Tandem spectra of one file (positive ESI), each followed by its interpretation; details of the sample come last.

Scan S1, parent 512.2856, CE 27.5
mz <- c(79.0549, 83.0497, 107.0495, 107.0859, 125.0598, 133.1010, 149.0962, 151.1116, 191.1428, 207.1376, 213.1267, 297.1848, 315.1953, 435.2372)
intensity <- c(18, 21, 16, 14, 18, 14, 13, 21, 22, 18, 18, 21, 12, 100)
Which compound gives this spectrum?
Best ion formula, uncertain: C26H42NO9+.
Annotated peaks: 79.0549 C6H7+ | 83.0497 C5H7O+ | 107.0495 C7H7O+ | 107.0859 C8H11+ | 125.0598 C7H9O2+ | 133.1010 C10H13+ | 149.0962 C10H13O+ | 151.1116 C10H15O+ | 191.1428 C13H19O+ | 207.1376 C13H19O2+ | 315.1953 C20H27O3+ | 435.2372 C24H35O7+

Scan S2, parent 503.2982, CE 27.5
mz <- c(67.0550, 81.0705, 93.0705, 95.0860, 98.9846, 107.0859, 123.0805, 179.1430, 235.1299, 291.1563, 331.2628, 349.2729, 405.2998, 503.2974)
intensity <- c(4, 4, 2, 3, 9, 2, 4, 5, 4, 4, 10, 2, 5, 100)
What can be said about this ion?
Best ion formula, uncertain: C27H44NaO7+.
Annotated peaks: 67.0550 C5H7+ | 81.0705 C6H9+ | 93.0705 C7H9+ | 95.0860 C7H11+ | 107.0859 C8H11+ | 123.0805 C8H11O+ | 179.1430 C12H19O+ | 235.1299 C12H20NaO3+ | 291.1563 C15H24NaO4+ | 331.2628 C22H35O2+ | 349.2729 C20H38NaO3+ | 405.2998 C25H41O4+ | 503.2974 precursor

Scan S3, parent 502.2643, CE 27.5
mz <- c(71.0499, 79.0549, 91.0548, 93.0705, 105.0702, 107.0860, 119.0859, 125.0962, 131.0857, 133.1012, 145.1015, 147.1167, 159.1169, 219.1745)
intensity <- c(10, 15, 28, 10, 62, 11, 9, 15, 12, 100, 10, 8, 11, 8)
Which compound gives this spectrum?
C24H40NO10+; most likely C24H36O10 as [M+NH4]+. No structure assigned.
Annotated peaks: 71.0499 C4H7O+ | 79.0549 C6H7+ | 91.0548 C7H7+ | 93.0705 C7H9+ | 105.0702 C8H9+ | 107.0860 C8H11+ | 119.0859 C9H11+ | 125.0962 C8H13O+ | 131.0857 C10H11+ | 133.1012 C10H13+ | 145.1015 C11H13+ | 147.1167 C11H15+ | 159.1169 C12H15+ | 219.1745 C15H23O+

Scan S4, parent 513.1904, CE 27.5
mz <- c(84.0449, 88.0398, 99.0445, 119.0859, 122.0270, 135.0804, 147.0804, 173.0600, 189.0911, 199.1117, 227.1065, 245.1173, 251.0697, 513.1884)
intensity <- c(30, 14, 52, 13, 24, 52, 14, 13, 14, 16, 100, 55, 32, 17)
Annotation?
Formula candidates: C23H33N2O9S+ 0.64. Top candidate: [M+H]+ of C23H32N2O9S. If C23H33N2O9S+: assigned ions: 245.1173 C15H17O3+, 199.1117 C14H15O+, 189.0911 C12H13O2+, 173.0600 C11H9O2+, 147.0804 C10H11O+, 135.0804 C9H11O+, 122.0270 C3H8NO2S+, 119.0859 C9H11+, 99.0445 C5H7O2+, 88.0398 C3H6NO2+, 84.0449 C4H6NO+.

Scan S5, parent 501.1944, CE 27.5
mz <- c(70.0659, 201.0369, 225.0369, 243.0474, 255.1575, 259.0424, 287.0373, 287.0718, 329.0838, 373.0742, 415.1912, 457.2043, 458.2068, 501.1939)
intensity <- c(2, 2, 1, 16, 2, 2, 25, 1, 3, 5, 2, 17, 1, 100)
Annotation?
Best ion formula, uncertain: C21H34NaO12+.
Annotated peaks: 201.0369 C6H10NaO6+ | 225.0369 C8H10NaO6+ | 243.0474 C8H12NaO7+ | 255.1575 C12H24NaO4+ | 259.0424 C8H12NaO8+ | 287.0373 C9H12NaO9+ | 329.0838 C12H18NaO9+ | 373.0742 C13H18NaO11+ | 457.2043 C20H34NaO10+ | 501.1939 precursor

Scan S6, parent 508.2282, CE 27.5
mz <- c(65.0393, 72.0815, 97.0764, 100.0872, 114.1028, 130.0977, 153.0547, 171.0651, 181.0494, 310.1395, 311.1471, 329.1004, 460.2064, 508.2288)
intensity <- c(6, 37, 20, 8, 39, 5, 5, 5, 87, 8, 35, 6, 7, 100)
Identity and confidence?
Small ions: 153.0547 C8H9O3+, 130.0977 C5H12N3O+, 114.1028 C5H12N3+, 100.0872 C4H10N3+, 97.0764 C5H9N2+.

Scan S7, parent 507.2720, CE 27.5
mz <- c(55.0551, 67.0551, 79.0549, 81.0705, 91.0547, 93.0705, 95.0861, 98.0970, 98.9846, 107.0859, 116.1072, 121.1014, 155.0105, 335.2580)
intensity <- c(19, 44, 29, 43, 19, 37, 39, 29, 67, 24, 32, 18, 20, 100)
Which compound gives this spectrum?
Likely the lipid LPG 18:3 (C24H43O9P, [M+H]+).
Annotated peaks: 55.0551 C4H7+ | 67.0551 C5H7+ | 79.0549 C6H7+ | 81.0705 C6H9+ | 91.0547 C7H7+ | 93.0705 C7H9+ | 95.0861 C7H11+ | 98.9846 H4O4P+ | 107.0859 C8H11+ | 121.1014 C9H13+ | 155.0105 C3H8O5P+ | 335.2580 C21H35O3+

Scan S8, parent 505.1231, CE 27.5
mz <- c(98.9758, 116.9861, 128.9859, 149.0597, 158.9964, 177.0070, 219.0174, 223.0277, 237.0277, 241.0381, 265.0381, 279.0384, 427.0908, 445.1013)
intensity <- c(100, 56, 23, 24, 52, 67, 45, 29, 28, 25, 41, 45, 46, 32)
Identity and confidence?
No confident match or formula.

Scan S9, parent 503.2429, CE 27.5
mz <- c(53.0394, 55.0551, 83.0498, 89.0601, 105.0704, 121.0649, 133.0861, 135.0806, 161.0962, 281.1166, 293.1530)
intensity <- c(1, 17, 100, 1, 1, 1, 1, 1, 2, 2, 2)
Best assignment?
Best ion formula, uncertain: C31H35O6+.
Annotated peaks: 55.0551 C4H7+ | 83.0498 C5H7O+

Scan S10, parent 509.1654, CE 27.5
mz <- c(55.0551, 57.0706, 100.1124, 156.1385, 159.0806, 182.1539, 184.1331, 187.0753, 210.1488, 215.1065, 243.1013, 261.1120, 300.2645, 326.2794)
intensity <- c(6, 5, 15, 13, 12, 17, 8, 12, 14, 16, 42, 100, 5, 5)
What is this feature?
C24H29O12+; most likely C24H28O12 as [M+H]+. No structure assigned.
Annotated peaks: 55.0551 C4H7+ | 57.0706 C4H9+ | 159.0806 C11H11O+ | 187.0753 C12H11O2+ | 215.1065 C14H15O2+ | 243.1013 C15H15O3+ | 261.1120 C15H17O4+

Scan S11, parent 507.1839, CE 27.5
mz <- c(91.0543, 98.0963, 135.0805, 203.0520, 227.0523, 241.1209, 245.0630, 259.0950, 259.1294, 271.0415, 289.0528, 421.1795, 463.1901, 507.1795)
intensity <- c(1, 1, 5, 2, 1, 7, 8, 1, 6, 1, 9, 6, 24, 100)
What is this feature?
Small ions: 135.0805 C9H11O+, 98.0963 C6H12N+.

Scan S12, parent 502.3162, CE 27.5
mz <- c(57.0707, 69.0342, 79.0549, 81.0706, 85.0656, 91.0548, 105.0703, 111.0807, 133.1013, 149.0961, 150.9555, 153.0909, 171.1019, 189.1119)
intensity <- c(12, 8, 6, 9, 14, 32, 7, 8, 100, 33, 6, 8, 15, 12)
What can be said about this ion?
[M+NH4]+ of C29H40O6, probably CCCc1ccc(C2OC(C(O)CO)C3OC(c4ccc(CCC)cc4)OC(CCC)C3O2)cc1. Likely class: Benzene and substituted derivatives.
Possible structures for C29H40O6 [M+NH4]+ (probability): CCCc1ccc(C2OC(C(O)CO)C3OC(c4ccc(CCC)cc4)OC(CCC)C3O2)cc1 79% | not listed 21%
Annotated peaks: 57.0707 C4H9+ | 69.0342 C4H5O+ | 79.0549 C6H7+ | 81.0706 C6H9+ | 85.0656 C5H9O+ | 91.0548 C7H7+ benzyl/tropylium | 105.0703 C8H9+ | 111.0807 C7H11O+ | 133.1013 C10H13+ | 149.0961 C10H13O+ | 153.0909 C9H13O2+ | 171.1019 C9H15O3+ | 189.1119 C9H17O4+

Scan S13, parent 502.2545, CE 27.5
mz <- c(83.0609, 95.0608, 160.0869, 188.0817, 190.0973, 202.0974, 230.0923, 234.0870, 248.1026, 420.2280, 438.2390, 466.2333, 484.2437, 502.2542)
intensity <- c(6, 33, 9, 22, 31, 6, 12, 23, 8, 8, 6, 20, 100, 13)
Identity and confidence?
Best ion formula, uncertain: C26H36N3O7+.
Annotated peaks: 83.0609 C4H7N2+ | 95.0608 C5H7N2+ | 160.0869 C9H10N3+ | 188.0817 C10H10N3O+ | 190.0973 C10H12N3O+ | 202.0974 C11H12N3O+ | 230.0923 C12H12N3O2+ | 234.0870 C11H12N3O3+ | 248.1026 C12H14N3O3+ | 420.2280 C25H30N3O3+ | 438.2390 C25H32N3O4+ | 466.2333 C26H32N3O5+ | 484.2437 C26H34N3O6+ | 502.2542 precursor

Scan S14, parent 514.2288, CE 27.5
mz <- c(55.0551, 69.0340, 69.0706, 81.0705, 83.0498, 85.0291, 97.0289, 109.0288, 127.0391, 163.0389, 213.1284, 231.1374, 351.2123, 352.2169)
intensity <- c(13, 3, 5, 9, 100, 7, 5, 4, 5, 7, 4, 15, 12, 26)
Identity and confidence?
Best ion formula, uncertain: C24H36NO11+.
Annotated peaks: 55.0551 C4H7+ | 69.0706 C5H9+ | 81.0705 C6H9+ | 83.0498 C5H7O+ | 85.0291 C4H5O2+ | 97.0289 C5H5O2+ | 109.0288 C6H5O2+ | 127.0391 C6H7O3+ | 163.0389 C9H7O3+ | 213.1284 C15H17O+ | 231.1374 C15H19O2+

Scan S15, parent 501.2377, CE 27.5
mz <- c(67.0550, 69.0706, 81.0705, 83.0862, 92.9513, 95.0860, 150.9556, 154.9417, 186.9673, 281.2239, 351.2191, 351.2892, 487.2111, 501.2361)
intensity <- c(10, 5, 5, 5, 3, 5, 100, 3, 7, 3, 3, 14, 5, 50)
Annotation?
Small ions: 83.0862 C6H11+, 81.0705 C6H9+.

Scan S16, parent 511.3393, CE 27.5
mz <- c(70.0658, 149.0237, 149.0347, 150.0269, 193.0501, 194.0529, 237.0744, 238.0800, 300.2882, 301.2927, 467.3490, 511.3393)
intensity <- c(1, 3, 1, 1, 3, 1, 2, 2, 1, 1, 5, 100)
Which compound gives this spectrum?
Losses from the precursor: CO2 to 467.3490. Small ions: 70.0658 C4H8N+.

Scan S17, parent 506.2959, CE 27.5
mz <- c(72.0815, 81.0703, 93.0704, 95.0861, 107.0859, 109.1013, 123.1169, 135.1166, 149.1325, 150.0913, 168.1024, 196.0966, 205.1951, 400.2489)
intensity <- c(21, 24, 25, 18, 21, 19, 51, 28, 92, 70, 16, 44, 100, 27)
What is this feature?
Best ion formula, uncertain: C24H44NO10+.
Annotated peaks: 81.0703 C6H9+ | 93.0704 C7H9+ | 95.0861 C7H11+ | 107.0859 C8H11+ | 109.1013 C8H13+ | 123.1169 C9H15+ | 135.1166 C10H15+ | 149.1325 C11H17+ | 150.0913 C9H12NO+ | 168.1024 C9H14NO2+ | 196.0966 C10H14NO3+ | 205.1951 C15H25+

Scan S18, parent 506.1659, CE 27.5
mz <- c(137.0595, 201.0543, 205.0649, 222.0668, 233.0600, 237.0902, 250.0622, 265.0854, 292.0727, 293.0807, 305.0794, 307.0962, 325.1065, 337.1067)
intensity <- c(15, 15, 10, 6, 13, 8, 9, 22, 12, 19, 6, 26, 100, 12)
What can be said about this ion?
[M+NH4]+ of C24H24O11, probably COc1cc(C2Oc3c(OC)cc(C=CC(=O)OC(CC(=O)O)C(=O)O)cc3C2CO)ccc1O.
Possible structures for C24H24O11 [M+NH4]+ (probability): COc1cc(C2Oc3c(OC)cc(C=CC(=O)OC(CC(=O)O)C(=O)O)cc3C2CO)ccc1O 72% | not listed 28%
Annotated peaks: 137.0595 C8H9O2+ | 201.0543 C12H9O3+ | 205.0649 C15H9O+ | 233.0600 C16H9O2+ | 265.0854 C17H13O3+ | 292.0727 C18H12O4+• | 293.0807 C18H13O4+ | 307.0962 C19H15O4+ | 325.1065 C19H17O5+ | 337.1067 C20H17O5+

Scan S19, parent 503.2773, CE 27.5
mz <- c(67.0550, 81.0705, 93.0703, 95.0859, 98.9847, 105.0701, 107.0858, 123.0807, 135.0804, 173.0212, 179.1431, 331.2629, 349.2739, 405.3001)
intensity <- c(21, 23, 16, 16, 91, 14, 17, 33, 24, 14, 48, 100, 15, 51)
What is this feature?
Best ion formula, uncertain: C25H44O8P+.
Annotated peaks: 67.0550 C5H7+ | 81.0705 C6H9+ | 93.0703 C7H9+ | 95.0859 C7H11+ | 98.9847 H4O4P+ | 105.0701 C8H9+ | 107.0858 C8H11+ | 123.0807 C8H11O+ | 135.0804 C9H11O+ | 173.0212 C3H10O6P+ | 179.1431 C12H19O+ | 331.2629 C22H35O2+ | 349.2739 C22H37O3+ | 405.3001 C25H41O4+

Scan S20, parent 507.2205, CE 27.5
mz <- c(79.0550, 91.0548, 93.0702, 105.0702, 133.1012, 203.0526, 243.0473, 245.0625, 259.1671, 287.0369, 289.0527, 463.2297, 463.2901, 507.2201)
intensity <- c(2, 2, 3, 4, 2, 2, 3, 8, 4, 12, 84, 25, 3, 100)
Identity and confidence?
C24H36NaO10+; most likely C24H36O10 as [M+Na]+. No structure assigned.
Annotated peaks: 105.0702 C8H9+ | 259.1671 C15H24NaO2+ | 287.0369 C9H12NaO9+ | 289.0527 C9H14NaO9+ | 463.2297 C23H36NaO8+ | 507.2201 precursor

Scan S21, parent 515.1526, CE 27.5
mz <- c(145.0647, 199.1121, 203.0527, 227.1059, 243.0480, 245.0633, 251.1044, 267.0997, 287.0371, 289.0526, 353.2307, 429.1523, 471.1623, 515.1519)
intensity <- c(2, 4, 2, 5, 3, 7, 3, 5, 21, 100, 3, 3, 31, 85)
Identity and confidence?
Best ion formula, uncertain: C24H28NaO11+.
Annotated peaks: 245.0633 C8H14NaO7+ | 267.0997 C15H16NaO3+ | 287.0371 C9H12NaO9+ | 289.0526 C9H14NaO9+ | 471.1623 C23H28NaO9+ | 515.1519 precursor

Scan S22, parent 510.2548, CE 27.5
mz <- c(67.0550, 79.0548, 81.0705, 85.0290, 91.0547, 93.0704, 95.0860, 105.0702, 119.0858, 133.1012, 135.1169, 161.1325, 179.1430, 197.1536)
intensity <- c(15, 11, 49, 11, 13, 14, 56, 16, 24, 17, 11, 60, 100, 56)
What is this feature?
C22H40NO12+; most likely C22H36O12 as [M+NH4]+. No structure assigned.
Annotated peaks: 67.0550 C5H7+ | 79.0548 C6H7+ | 81.0705 C6H9+ | 85.0290 C4H5O2+ | 91.0547 C7H7+ | 93.0704 C7H9+ | 95.0860 C7H11+ | 105.0702 C8H9+ | 119.0858 C9H11+ | 133.1012 C10H13+ | 135.1169 C10H15+ | 161.1325 C12H17+ | 179.1430 C12H19O+ | 197.1536 C12H21O2+

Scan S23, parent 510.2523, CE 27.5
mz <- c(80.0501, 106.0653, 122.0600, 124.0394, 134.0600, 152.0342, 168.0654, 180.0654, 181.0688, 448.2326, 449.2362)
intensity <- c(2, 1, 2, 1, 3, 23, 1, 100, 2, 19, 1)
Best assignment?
Formula candidates: C26H40NO7S+ 0.86. If C26H40NO7S+: peaks explained: 448.2326 C24H34NO7+, 180.0654 C9H10NO3+, 152.0342 C7H6NO3+.

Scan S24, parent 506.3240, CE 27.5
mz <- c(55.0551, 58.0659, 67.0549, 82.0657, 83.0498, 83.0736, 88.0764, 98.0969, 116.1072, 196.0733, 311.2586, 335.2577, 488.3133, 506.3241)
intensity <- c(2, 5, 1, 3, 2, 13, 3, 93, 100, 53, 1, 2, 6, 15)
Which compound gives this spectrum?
Best ion formula, uncertain: C25H49NO7P+.
Annotated peaks: 58.0659 C3H8N+ | 98.0969 C6H12N+ | 116.1072 C6H14NO+ | 196.0733 C6H15NO4P+ | 488.3133 C25H47NO6P+ | 506.3241 precursor

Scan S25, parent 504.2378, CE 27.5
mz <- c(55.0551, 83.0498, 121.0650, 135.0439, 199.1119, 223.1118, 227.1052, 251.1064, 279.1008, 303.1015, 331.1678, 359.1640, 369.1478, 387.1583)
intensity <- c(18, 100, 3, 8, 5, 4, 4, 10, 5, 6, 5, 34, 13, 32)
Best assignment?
Best ion formula, uncertain: C30H34NO6+.
Annotated peaks: 55.0551 C4H7+ | 83.0498 C5H7O+ | 135.0439 C8H7O2+ | 199.1119 C14H15O+ | 223.1118 C16H15O+ | 251.1064 C17H15O2+ | 303.1015 C20H15O3+ | 359.1640 C24H23O3+

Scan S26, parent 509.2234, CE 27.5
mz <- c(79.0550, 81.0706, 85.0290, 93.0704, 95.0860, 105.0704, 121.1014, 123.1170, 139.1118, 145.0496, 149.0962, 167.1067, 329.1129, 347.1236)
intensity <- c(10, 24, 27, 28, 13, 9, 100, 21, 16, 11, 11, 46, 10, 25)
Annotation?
C22H37O13+; most likely C22H36O13 as [M+H]+. No structure assigned.
Annotated peaks: 79.0550 C6H7+ | 81.0706 C6H9+ | 85.0290 C4H5O2+ | 93.0704 C7H9+ | 95.0860 C7H11+ | 105.0704 C8H9+ | 121.1014 C9H13+ | 123.1170 C9H15+ | 139.1118 C9H15O+ | 145.0496 C6H9O4+ | 149.0962 C10H13O+ | 167.1067 C10H15O2+

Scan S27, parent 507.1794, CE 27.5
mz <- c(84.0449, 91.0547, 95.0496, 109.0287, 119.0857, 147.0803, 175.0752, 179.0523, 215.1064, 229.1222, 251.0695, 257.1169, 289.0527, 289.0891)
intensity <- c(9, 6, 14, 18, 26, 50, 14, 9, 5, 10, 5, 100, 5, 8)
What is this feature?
Small ions: 147.0803 C10H11O+, 119.0857 C9H11+, 109.0287 C6H5O2+, 95.0496 C6H7O+, 91.0547 C7H7+, 84.0449 C4H6NO+. Formula candidates: C24H31N2O8S+ 0.44.

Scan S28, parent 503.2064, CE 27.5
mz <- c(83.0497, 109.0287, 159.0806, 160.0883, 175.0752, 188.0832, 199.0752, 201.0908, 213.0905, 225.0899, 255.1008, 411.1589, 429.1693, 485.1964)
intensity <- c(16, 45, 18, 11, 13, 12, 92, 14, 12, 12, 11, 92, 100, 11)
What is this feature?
C30H31O7+; most likely C30H30O7 as [M+H]+. No structure assigned.
Annotated peaks: 83.0497 C5H7O+ | 109.0287 C6H5O2+ | 159.0806 C11H11O+ | 160.0883 C11H12O+• | 175.0752 C11H11O2+ | 188.0832 C12H12O2+• | 199.0752 C13H11O2+ | 201.0908 C13H13O2+ | 213.0905 C14H13O2+ | 411.1589 C27H23O4+ | 429.1693 C27H25O5+ | 485.1964 C30H29O6+

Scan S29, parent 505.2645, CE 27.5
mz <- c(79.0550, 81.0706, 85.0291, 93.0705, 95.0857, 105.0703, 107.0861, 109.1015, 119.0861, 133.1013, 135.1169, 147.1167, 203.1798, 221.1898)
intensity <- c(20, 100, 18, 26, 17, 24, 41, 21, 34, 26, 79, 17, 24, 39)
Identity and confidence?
C24H41O11+; most likely C24H40O11 as [M+H]+. No structure assigned.
Annotated peaks: 79.0550 C6H7+ | 81.0706 C6H9+ | 85.0291 C4H5O2+ | 93.0705 C7H9+ | 95.0857 C7H11+ | 105.0703 C8H9+ | 107.0861 C8H11+ | 109.1015 C8H13+ | 119.0861 C9H11+ | 133.1013 C10H13+ | 135.1169 C10H15+ | 147.1167 C11H15+ | 203.1798 C15H23+ | 221.1898 C15H25O+

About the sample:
Study organism: Leonurus japonicus
Acquired on: Q Exactive
Project: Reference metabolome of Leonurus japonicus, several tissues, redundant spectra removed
